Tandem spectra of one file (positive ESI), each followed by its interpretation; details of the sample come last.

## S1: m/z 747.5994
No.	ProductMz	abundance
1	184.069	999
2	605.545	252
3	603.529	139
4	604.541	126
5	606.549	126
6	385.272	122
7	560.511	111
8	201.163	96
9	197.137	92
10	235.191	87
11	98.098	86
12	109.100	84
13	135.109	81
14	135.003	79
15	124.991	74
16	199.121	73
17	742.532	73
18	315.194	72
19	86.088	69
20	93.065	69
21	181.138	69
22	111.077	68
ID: Best ion formula, uncertain: C41H84N2O7P+. RT = 632 s

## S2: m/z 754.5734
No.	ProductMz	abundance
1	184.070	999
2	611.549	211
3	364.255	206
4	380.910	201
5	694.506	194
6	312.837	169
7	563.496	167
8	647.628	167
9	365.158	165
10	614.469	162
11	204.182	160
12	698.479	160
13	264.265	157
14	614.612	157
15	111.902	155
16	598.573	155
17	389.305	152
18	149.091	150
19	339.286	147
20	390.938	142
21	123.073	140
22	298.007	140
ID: Best ion formula, uncertain: C43H81NO7P+. RT = 533 s

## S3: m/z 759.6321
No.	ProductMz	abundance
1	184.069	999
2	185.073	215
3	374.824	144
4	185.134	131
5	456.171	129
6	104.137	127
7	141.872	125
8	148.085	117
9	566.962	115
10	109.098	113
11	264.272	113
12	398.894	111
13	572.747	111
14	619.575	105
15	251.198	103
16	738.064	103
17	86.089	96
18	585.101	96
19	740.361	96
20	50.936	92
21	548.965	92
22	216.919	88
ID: Best ion formula, uncertain: C43H88N2O6P+. A better scan would help confirm this. RT = 417 s

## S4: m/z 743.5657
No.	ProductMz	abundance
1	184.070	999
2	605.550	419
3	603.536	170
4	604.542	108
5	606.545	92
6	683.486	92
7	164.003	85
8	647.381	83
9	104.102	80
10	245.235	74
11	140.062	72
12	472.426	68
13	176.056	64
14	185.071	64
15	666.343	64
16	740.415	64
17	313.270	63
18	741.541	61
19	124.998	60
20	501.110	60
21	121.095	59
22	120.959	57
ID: Best ion formula, uncertain: C41H80N2O7P+. RT = 492 s

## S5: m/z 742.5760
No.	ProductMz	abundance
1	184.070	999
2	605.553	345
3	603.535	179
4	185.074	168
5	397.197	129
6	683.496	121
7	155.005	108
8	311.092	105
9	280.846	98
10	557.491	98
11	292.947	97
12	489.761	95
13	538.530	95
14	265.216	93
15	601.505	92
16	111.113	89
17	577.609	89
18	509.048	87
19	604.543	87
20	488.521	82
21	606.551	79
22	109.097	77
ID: Best ion formula, uncertain: C42H81NO7P+. RT = 493 s

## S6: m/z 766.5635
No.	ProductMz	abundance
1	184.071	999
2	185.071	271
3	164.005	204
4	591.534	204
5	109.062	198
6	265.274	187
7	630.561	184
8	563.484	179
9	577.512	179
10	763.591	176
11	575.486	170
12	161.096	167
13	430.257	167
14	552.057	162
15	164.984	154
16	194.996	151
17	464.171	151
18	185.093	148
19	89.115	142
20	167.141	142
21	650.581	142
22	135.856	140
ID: Best ion formula, uncertain: C40H81NO10P+. A better scan would help confirm this. RT = 516 s.
Fragment ions: 161.096 = C11H13O+; 167.141 = C11H19O+; 185.093 = C6H18O4P+; 430.257 = C18H41NO8P+; 563.484 = C32H67O7+; 575.486 = C33H67O7+; 591.534 = C38H71O4+; 650.581 = C37H81NO5P+

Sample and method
Acquired on: maXis
Run type: blank
Project: 3D WinCF Tubes
